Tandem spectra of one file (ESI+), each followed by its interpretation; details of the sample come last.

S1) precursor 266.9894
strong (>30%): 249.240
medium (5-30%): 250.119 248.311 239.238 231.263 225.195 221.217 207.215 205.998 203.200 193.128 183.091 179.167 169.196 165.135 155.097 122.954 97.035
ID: Likely inorganic or metal-containing ion. This scan alone may not settle the call. RT = 5252 s

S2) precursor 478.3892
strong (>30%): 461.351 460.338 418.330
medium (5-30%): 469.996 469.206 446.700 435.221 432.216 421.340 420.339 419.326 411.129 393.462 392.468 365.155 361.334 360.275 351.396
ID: Ion formula probably C29H52NO4+. Much of the strong signal is not assigned to this ion. RT = 5253 s

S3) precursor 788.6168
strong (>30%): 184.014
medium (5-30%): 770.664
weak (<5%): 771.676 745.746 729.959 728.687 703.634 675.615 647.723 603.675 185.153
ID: Ion formula probably C44H87NO8P+. This scan alone may not settle the call. RT = 5258 s

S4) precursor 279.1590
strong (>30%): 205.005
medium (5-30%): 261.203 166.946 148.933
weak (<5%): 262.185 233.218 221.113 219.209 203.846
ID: Composition C16H23O4+; not identified further. This scan alone may not settle the call. Much of the strong signal is not assigned to this ion. RT = 5262 s

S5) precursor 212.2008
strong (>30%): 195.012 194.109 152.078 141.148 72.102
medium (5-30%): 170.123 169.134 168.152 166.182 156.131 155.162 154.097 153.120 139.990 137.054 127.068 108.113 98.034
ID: Ion formula probably C13H26NO+. Much of the strong signal is not assigned to this ion. RT = 5266 s

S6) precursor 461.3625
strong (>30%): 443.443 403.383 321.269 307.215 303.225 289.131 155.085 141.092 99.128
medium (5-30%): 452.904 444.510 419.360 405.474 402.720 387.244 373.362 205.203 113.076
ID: Composition C29H49O4+; not identified further. This scan alone may not settle the call. Much of the strong signal is not assigned to this ion. RT = 5274 s

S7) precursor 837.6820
strong (>30%): 654.615
medium (5-30%): 778.607 [C44H86NNaO6P+ loss of C3H9N] 146.982 [C2H5NaO4P+]
weak (<5%): 632.634 614.625 184.073
ID: Likely the lipid SM 42:1;O2 (C47H95N2O6P, [M+Na]+). RT = 5274 s

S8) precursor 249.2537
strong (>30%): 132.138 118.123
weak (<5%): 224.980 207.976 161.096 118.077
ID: Small ions: 132.138 C7H18NO+, 118.123 C6H16NO+. RT = 5277 s

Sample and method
Organism: Homo sapiens
Acquired on: LTQ Orbitrap Velos
Study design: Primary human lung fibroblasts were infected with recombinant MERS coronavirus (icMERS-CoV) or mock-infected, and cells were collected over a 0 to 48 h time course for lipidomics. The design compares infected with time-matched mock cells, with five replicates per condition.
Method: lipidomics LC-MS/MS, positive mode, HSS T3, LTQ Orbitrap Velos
Time: 36 h
Treatment: icMERS-CoV infection
Material: primary lung fibroblasts
Study: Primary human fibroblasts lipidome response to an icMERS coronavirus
